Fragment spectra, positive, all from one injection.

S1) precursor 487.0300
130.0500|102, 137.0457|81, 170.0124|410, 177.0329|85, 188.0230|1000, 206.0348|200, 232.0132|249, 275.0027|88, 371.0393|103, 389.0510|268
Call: Fragments with one fitting formula: 137.0457 C5H5N4O+, 130.0500 C5H8NO3+. It comes off at 20 s.

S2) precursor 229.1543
60.0812|87 = C3H10N+, 70.0655|95 = C4H8N+, 84.0445|35 = C4H6NO+, 124.0755|25 = C7H10NO+, 127.0324|150, 142.0863|173 = C7H12NO2+ loss of C4H9NO, 155.9741|24, 182.9904|27, 186.1058|83, 229.1547|1000 = precursor
Call: Composition C11H21N2O3+; not identified further. This scan alone may not settle the call. It comes off at 20 s.
Candidates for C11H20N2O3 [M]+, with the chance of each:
- 0.25 Tmap, CC(C(=O)N1CCCC1C(=O)[O-])[N+](C)(C)C
- 0.75 none of these

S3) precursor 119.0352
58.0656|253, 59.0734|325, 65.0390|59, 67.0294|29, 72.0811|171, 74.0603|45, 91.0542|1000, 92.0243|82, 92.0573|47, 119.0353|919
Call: Composition C5H3N4+; not identified further. This ion alone may not settle the call. It comes off at 21 s.

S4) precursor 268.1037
136.0618|1000 = C5H6N5+, 137.0458|336 = C5H5N4O+, 268.1038|111 = precursor
Call: Likely formula C10H13N5O4 ([M+H]+, ion C10H14N5O4+). Likely class: Purine nucleosides. It comes off at 21 s.
Candidates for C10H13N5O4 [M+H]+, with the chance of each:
- 0.38 Adenosine, Nc1ncnc2c1ncn2C1OC(CO)C(O)C1O
- 0.06 2-(6-aminopurin-9-yl)-5-methoxyoxolane-3,4-diol, COC1OC(n2cnc3c(N)ncnc32)C(O)C1O
- 0.06 2-(hydroxymethyl)-5-(2-imino-1H-purin-9-yl)oxolane-3,4-diol, N=c1nc2c(c[nH]1)ncn2C1OC(CO)C(O)C1O
- 0.04 2-(6-aminopurin-9-yl)oxane-3,4,5-triol, Nc1ncnc2c1ncn2C1OCC(O)C(O)C1O
- 0.46 none of these

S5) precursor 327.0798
70.0654|86 = C4H8N+, 152.0318|241 = C5H7NNaO3+, 170.0424|355 = C5H9NNaO4+, 180.0266|161 = C6H7NNaO4+, 198.0372|687 = C6H9NNaO5+, 206.0483|48, 211.9405|32, 241.9518|19, 309.0690|71 = C11H14N2NaO7+ loss of H2O, 327.0797|1000 = precursor
Call: [M+Na]+ of C11H16N2O8; probably spaglumic acid, CC(=O)NC(CC(=O)O)C(=O)NC(CCC(=O)O)C(=O)O or a near isomer. Likely class: Carboxylic acids and derivatives. It comes off at 22 s.
Candidates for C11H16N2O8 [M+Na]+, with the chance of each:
- 0.82 spaglumic acid, CC(=O)NC(CC(=O)O)C(=O)NC(CCC(=O)O)C(=O)O
- 0.09 CC(=O)NC(CC(=O)NC(CCC(=O)O)C(=O)O)C(=O)O
- 0.09 none of these

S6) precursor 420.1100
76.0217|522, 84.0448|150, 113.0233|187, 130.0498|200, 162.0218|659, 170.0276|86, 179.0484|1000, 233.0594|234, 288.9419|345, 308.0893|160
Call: Fragments with one fitting formula: 130.0498 C5H8NO3+, 113.0233 C5H5O3+, 84.0448 C4H6NO+. It comes off at 24 s.

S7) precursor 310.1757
70.0654|799 = C4H8N+, 98.0599|186 = C5H8NO+, 116.0705|203 = C5H10NO2+, 126.0550|240 = C6H8NO2+, 136.0758|20, 167.1180|57 = C9H15N2O+, 195.1127|160 = C10H15N2O2+, 213.1233|1000 = C10H17N2O3+ loss of C5H7NO, 214.1271|58, 310.1754|397 = precursor
Call: [M+H]+ of C15H23N3O4; probably Pro-Pro-Pro, O=C(O)C1CCCN1C(=O)C1CCCN1C(=O)C1CCCN1 or a near isomer. Likely class: Polypeptides. It comes off at 24 s.
Candidates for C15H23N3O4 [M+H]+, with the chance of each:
- 0.79 Pro-Pro-Pro, O=C(O)C1CCCN1C(=O)C1CCCN1C(=O)C1CCCN1
- 0.21 none of these

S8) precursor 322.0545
70.0653|305 = C4H8N+, 84.0446|1000 = C4H6NO+, 130.0497|349, 190.0123|142 = C5H5KN5O+, 194.0451|329, 208.9756|334, 212.0549|335, 240.0493|225 = C6H11KN5O3+ loss of C4H2O2, 258.0589|101, 322.0547|427 = precursor
Call: Tentative composition C10H13KN5O5+. This ion alone may not settle the call. It comes off at 24 s.

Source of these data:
Organism: Mus musculus
Mass spectrometer: Q Exactive
Preparation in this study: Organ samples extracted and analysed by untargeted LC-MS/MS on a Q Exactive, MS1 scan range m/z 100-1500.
Material: brain
Sex: female
Title: ABX 3D Mouse Plates 22-28
Accession: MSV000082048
